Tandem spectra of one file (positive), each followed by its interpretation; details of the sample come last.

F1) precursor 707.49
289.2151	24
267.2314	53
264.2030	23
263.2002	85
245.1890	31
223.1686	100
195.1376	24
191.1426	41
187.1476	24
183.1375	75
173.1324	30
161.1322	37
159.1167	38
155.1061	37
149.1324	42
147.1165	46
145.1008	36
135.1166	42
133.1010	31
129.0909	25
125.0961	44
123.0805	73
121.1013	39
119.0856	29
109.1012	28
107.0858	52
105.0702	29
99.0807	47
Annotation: By mass alone: 119.0856 C9H11+, 109.1012 C8H13+, 107.0858 C8H11+, 105.0702 C8H9+, 99.0807 C6H11O+. Elutes at 963 s.

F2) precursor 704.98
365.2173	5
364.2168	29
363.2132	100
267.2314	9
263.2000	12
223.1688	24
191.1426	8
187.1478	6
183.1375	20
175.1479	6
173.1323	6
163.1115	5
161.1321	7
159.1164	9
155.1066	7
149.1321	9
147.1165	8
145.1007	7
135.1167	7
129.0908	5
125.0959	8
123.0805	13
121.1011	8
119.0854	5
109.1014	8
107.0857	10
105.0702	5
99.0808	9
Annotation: By mass alone: 109.1014 C8H13+, 107.0857 C8H11+, 105.0702 C8H9+, 99.0808 C6H11O+. Elutes at 1011 s.

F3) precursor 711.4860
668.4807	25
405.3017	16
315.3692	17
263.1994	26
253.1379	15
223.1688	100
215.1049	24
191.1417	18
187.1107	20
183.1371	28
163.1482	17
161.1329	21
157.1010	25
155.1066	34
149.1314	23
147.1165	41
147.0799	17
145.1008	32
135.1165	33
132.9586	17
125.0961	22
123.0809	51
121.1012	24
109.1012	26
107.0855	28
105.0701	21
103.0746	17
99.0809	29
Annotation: By mass alone: 163.1482 C12H19+, 109.1012 C8H13+, 107.0855 C8H11+, 105.0701 C8H9+, 99.0809 C6H11O+. Elutes at 995 s.

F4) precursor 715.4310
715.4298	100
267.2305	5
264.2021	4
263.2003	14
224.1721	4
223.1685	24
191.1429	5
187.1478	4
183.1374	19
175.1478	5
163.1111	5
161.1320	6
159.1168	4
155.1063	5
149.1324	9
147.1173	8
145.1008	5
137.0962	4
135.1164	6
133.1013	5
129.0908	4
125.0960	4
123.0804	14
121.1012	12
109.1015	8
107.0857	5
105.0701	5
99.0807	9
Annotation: By mass alone: 159.1168 C12H15+, 109.1015 C8H13+, 107.0857 C8H11+, 105.0701 C8H9+, 99.0807 C6H11O+. Elutes at 953 s.

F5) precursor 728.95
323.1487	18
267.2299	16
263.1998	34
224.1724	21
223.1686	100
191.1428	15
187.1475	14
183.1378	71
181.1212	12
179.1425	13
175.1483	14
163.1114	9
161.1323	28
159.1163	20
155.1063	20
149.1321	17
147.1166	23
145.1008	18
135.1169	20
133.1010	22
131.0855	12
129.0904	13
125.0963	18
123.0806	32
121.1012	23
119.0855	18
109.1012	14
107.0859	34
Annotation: By mass alone: 131.0855 C10H11+, 119.0855 C9H11+, 109.1012 C8H13+, 107.0859 C8H11+. Elutes at 944 s.

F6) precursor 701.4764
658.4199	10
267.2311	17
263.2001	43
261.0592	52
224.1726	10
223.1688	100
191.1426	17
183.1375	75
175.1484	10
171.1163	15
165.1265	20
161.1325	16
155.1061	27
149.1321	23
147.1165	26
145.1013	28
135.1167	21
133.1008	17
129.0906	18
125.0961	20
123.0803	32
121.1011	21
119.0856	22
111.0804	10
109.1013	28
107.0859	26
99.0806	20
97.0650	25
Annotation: By mass alone: 119.0856 C9H11+, 109.1013 C8H13+, 107.0859 C8H11+, 97.0650 C6H9O+. Elutes at 1023 s.

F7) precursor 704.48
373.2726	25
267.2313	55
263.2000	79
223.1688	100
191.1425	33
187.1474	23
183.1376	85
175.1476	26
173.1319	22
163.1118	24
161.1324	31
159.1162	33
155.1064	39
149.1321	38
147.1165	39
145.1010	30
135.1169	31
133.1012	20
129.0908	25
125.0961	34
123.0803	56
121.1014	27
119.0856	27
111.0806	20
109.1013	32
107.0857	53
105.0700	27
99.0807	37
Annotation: By mass alone: 119.0856 C9H11+, 109.1013 C8H13+, 107.0857 C8H11+, 105.0700 C8H9+, 99.0807 C6H11O+. Elutes at 987 s.

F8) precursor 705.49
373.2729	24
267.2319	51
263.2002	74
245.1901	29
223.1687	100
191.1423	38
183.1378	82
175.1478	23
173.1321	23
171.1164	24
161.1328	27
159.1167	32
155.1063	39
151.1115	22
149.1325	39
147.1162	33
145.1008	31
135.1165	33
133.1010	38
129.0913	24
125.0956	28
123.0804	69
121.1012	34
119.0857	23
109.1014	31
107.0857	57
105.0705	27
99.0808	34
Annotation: By mass alone: 129.0913 C7H13O2+, 119.0857 C9H11+, 109.1014 C8H13+, 107.0857 C8H11+, 105.0705 C8H9+, 99.0808 C6H11O+. Elutes at 957 s.

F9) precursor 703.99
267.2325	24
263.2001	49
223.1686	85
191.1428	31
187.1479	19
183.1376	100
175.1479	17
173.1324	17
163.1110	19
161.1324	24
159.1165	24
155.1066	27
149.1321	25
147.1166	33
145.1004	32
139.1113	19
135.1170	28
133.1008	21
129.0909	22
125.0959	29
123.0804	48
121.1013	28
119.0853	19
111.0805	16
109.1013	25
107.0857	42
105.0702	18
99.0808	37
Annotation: By mass alone: 173.1324 C13H17+, 119.0853 C9H11+, 109.1013 C8H13+, 107.0857 C8H11+, 105.0702 C8H9+, 99.0808 C6H11O+. Elutes at 1014 s.

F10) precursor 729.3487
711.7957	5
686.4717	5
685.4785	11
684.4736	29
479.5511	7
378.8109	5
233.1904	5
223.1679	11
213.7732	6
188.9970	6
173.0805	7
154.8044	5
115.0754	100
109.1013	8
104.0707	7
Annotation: By mass alone: 109.1013 C8H13+, 104.0707 C4H10NO2+. Elutes at 1005 s.

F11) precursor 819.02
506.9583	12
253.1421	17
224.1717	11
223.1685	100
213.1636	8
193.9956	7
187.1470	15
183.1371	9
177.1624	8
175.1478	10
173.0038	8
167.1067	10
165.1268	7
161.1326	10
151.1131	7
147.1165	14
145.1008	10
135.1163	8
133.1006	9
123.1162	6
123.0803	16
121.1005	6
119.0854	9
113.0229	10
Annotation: By mass alone: 151.1131 C10H15O+, 119.0854 C9H11+. Elutes at 983 s.

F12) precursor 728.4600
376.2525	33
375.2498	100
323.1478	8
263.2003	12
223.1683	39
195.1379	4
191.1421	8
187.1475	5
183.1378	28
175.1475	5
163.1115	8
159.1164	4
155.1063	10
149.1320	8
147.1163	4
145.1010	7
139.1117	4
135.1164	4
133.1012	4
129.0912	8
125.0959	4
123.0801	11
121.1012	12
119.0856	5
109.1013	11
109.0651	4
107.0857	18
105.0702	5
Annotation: By mass alone: 109.1013 C8H13+, 107.0857 C8H11+. Elutes at 947 s.

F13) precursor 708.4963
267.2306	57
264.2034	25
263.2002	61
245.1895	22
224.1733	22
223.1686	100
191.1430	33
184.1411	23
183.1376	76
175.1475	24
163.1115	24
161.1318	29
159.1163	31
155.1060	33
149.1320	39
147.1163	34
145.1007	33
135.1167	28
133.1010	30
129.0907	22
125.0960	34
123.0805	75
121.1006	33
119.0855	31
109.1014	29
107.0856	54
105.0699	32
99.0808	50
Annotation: By mass alone: 119.0855 C9H11+, 109.1014 C8H13+, 107.0856 C8H11+, 105.0699 C8H9+, 99.0808 C6H11O+. Elutes at 963 s.

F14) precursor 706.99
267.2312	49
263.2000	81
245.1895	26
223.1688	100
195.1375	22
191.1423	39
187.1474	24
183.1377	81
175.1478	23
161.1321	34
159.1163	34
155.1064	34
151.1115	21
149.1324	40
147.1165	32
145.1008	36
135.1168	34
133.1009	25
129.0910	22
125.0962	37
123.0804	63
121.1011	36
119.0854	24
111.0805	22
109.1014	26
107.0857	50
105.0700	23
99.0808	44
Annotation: By mass alone: 119.0854 C9H11+, 109.1014 C8H13+, 107.0857 C8H11+, 105.0700 C8H9+, 99.0808 C6H11O+. Elutes at 960 s.

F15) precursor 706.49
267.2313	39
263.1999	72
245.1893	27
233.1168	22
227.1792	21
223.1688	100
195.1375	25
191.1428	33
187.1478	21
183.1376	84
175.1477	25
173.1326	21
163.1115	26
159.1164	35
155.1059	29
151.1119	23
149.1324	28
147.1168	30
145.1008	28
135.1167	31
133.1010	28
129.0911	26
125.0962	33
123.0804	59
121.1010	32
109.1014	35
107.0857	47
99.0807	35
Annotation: By mass alone: 173.1326 C13H17+, 109.1014 C8H13+, 107.0857 C8H11+, 99.0807 C6H11O+. Elutes at 957 s.

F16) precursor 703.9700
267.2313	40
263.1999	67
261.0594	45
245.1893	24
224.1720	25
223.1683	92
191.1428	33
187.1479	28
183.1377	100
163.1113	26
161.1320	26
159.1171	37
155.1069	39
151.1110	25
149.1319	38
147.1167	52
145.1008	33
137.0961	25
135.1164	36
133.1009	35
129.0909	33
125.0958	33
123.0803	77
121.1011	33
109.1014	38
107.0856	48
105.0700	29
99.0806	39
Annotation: By mass alone: 159.1171 C12H15+, 109.1014 C8H13+, 107.0856 C8H11+, 105.0700 C8H9+, 99.0806 C6H11O+. Elutes at 1026 s.

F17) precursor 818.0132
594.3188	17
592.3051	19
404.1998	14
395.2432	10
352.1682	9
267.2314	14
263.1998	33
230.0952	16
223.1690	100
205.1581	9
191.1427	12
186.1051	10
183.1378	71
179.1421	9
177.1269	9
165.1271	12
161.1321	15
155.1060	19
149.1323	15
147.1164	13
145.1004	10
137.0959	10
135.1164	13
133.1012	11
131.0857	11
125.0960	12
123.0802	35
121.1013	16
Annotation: By mass alone: 131.0857 C10H11+. Elutes at 945 s.

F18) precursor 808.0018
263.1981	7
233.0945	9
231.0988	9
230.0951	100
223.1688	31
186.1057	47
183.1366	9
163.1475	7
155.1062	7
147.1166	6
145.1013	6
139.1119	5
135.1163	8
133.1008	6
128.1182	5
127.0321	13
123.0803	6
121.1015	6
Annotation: By mass alone: 128.1182 C6H14N3+. Elutes at 948 s.

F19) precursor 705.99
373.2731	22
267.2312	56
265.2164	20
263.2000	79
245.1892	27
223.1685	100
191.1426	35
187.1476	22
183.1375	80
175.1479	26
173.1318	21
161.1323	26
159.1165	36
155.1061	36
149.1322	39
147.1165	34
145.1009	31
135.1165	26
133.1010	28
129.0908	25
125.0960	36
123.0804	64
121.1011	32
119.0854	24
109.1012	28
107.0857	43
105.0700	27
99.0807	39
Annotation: By mass alone: 119.0854 C9H11+, 109.1012 C8H13+, 107.0857 C8H11+, 105.0700 C8H9+, 99.0807 C6H11O+. Elutes at 964 s.

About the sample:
Sample origin: Theonella swinhoei
Acquired on: Q Exactive
Study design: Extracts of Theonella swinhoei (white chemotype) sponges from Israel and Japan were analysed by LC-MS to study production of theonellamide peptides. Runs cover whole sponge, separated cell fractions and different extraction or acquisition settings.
Preparation in this study: Sponge extracts analysed by LC-MS on a Q Exactive; extraction phases and collision energy settings varied between runs.
Dataset: Theonella swinhoei (white chemotype)
